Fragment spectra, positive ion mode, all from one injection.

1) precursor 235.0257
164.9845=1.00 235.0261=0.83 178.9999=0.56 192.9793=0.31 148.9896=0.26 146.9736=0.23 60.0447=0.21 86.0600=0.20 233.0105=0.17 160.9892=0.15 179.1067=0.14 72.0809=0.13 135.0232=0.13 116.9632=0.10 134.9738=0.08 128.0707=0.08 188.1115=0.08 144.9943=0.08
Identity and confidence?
Probably not a sample metabolite as such: iron adduct ion, FeC7H15O5+. This scan alone may not settle the call. Estimated probability 0.92. It comes off at 104 s.

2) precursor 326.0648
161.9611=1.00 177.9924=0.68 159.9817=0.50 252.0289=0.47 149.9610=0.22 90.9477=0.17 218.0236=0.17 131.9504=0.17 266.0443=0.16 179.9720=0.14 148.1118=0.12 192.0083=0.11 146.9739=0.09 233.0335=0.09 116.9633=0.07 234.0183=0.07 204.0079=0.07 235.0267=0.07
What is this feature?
Probably not a sample metabolite as such: iron adduct ion, FeC10H22O8+. Estimated probability 0.85. It comes off at 105 s.

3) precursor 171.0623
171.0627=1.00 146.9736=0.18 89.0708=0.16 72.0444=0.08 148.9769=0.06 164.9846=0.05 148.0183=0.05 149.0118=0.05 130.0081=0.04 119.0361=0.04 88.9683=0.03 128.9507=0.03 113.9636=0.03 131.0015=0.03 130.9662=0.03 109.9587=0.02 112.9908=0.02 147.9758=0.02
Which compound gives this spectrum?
Ion formula probably C6H12NaO4+. Another ion of the same compound would help confirm this. It comes off at 106 s.

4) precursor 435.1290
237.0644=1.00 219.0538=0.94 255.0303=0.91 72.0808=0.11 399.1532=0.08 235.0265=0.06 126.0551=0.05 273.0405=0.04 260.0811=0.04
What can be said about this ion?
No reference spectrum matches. Formula: undetermined. Fragments with one fitting formula: 126.0551 C6H8NO2+, 72.0808 C4H10N+. It comes off at 106 s.

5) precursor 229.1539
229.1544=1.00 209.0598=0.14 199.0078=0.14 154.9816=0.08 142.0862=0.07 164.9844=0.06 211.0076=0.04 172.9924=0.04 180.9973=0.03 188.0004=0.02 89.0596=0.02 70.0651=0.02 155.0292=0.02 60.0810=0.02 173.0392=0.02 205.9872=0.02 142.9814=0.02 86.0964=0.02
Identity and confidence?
Composition C11H21N2O3+; not identified further. This scan alone may not settle the call. It comes off at 107 s.

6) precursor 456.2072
286.1393=1.00[C12H20N3O5+] 171.0764=0.67[C7H11N2O3+] 189.0868=0.57[C7H13N2O4+] 70.0652=0.40[C4H8N+] 155.0815=0.19[C7H11N2O2+] 86.0600=0.17[C4H8NO+] 127.0866=0.11[C6H11N2O+] 143.0815=0.09[C6H11N2O2+] 268.1287=0.07[C12H18N3O4+] 456.2064=0.04[precursor] 173.0923=0.03 116.0705=0.03 343.1604=0.03 381.1757=0.03 211.1079=0.02
Annotation?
Ion C19H30N5O8+, likely [M+H]+ of C19H29N5O8; structure open. This scan alone may not settle the call. Estimated probability 0.92. It comes off at 108 s.

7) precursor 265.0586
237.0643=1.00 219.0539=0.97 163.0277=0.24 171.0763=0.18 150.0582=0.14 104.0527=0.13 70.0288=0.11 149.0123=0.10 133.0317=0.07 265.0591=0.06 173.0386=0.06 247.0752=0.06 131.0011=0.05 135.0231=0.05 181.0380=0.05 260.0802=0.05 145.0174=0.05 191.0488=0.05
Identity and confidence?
Probably not a sample metabolite as such: calcium adduct ion, CaC8H17O7+. Estimated probability 0.57. It comes off at 108 s.

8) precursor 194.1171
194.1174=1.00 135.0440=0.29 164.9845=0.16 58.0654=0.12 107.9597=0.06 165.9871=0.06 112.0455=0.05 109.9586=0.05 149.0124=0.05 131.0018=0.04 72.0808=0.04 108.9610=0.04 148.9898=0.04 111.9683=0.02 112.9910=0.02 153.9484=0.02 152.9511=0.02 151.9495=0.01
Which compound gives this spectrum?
Ion formula probably C11H16NO2+. It comes off at 109 s.

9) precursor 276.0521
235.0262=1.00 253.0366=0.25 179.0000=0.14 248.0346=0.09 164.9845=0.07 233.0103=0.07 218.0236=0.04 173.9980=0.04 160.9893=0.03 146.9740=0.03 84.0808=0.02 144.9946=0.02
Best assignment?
Likely metal adduct ion. Estimated probability 0.54. It comes off at 110 s.

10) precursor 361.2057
86.0964=1.00[C5H12N+] 133.0607=0.94[C4H9N2O3+] 72.0808=0.88[C4H10N+] 201.1232=0.68[C9H17N2O3+] 187.1077=0.65[C8H15N2O3+] 84.0808=0.56[C5H10N+] 129.1021=0.51[C6H13N2O+] 116.0707=0.40[C5H10NO2+] 70.0653=0.34[C4H8N+] 183.1128=0.30[C9H15N2O2+] 229.1183=0.20[C10H17N2O4+] 231.0614=0.18[C8H11N2O6+] 187.0709=0.16[C7H11N2O4+] 89.0598=0.15[C4H9O2+] 87.0554=0.14[C3H7N2O+] 248.0879=0.14[C8H14N3O6+] 71.0492=0.12[C4H7O+] 84.0445=0.12[C4H6NO+]
What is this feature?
Ion C15H29N4O6+, likely [M+H]+ of C15H28N4O6; structure open. This scan alone may not settle the call. Estimated probability 0.86. It comes off at 110 s.
Candidates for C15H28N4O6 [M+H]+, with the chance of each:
CC(NC(=O)C(C)NC(=O)C(N)C(C)C)C(=O)NC(C(=O)O)C(C)O (0.04)
CC(N)C(=O)NC(C(=O)NC(C)C(=O)NC(C(=O)O)C(C)O)C(C)C (0.04)
CC(C)CC(N)C(=O)NCC(=O)NC(C)C(=O)NC(C(=O)O)C(C)O (in silico) (0.04)
something else (0.88)

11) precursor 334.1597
86.0964=1.00[C5H12N+] 235.0262=0.57 187.1077=0.43[C8H15N2O3+] 201.1233=0.26[C9H17N2O3+] 236.0293=0.21 183.1128=0.20[C9H15N2O2+] 72.0808=0.19[C4H10N+] 203.0655=0.15[C7H11N2O5+] 229.1186=0.14[C10H17N2O4+] 221.0770=0.12[C7H13N2O6+] 253.0363=0.11 106.0499=0.08[C3H8NO3+] 159.1130=0.08[C7H15N2O2+] 173.1285=0.06[C8H17N2O2+] 237.0279=0.05 88.0394=0.05[C3H6NO2+] 120.0654=0.05[C4H10NO3+] 179.0002=0.05
What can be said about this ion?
[M+H]+ of C13H23N3O7; a weak lead is Leu-Asp-Ser, CC(C)CC(N)C(=O)NC(CC(=O)O)C(=O)NC(CO)C(=O)O or something close to it. Class: Polypeptides. Estimated probability 0.50. It comes off at 111 s.
Candidates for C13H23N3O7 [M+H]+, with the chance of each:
Leu-Asp-Ser, CC(C)CC(N)C(=O)NC(CC(=O)O)C(=O)NC(CO)C(=O)O (0.23)
something else (0.77)

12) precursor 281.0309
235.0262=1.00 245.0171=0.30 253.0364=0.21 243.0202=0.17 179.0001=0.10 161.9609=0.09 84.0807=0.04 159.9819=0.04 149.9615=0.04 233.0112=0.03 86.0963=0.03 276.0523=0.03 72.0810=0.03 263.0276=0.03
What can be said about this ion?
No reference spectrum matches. Formula: undetermined. Mass differences fit CO to 253.0364, CH2O2 to 235.0262. It comes off at 114 s.

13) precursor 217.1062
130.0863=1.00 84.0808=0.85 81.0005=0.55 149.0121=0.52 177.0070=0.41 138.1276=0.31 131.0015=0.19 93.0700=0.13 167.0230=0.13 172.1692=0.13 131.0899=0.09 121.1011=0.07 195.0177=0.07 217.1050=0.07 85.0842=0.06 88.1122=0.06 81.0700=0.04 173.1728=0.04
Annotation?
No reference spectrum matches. Formula: undetermined. Fragments with one fitting formula: 138.1276 C9H16N+, 93.0700 C7H9+, 84.0808 C5H10N+. Commonly read as 84.0808 (lysine or pipecolate immonium), though other structures fit. It comes off at 114 s.

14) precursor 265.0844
219.0538=1.00 237.0642=0.97 171.0763=0.65[C7H11N2O3+ (C2H6O2S lost)] 150.0583=0.58[C5H12NO2S+] 104.0527=0.48[C4H10NS+] 70.0288=0.43[C3H4NO+] 133.0317=0.33[C5H9O2S+] 163.0275=0.19 74.0236=0.11[C2H4NO2+] 219.0787=0.10[C8H15N2O3S+ (CH2O2 lost)] 154.0497=0.08[C7H8NO3+] 56.0498=0.08[C3H6N+] 149.0122=0.07 265.0854=0.06[precursor] 144.0656=0.05[C6H10NO3+] 181.0386=0.05 145.0169=0.04 88.0394=0.04[C3H6NO2+]
Annotation?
Composition C9H17N2O5S+; not identified further. Estimated probability 1.00. It comes off at 115 s.

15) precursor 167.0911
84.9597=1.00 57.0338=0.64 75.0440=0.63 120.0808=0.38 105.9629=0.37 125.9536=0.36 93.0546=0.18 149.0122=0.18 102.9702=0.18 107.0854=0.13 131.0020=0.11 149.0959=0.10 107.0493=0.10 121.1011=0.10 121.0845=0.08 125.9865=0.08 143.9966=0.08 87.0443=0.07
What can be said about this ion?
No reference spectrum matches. Formula: undetermined. Fragments with one fitting formula: 93.0546 C3H9O3+, 75.0440 C3H7O2+. It comes off at 118 s.

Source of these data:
Organism or sample type: Ursus thibetanus
Instrument: Q Exactive
Preparation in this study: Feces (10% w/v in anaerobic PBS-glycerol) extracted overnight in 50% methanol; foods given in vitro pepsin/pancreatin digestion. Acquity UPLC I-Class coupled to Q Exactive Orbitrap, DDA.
Method: LC-MS/MS, Q Exactive, DDA
Extract: 50% methanol
Material: feces
Project: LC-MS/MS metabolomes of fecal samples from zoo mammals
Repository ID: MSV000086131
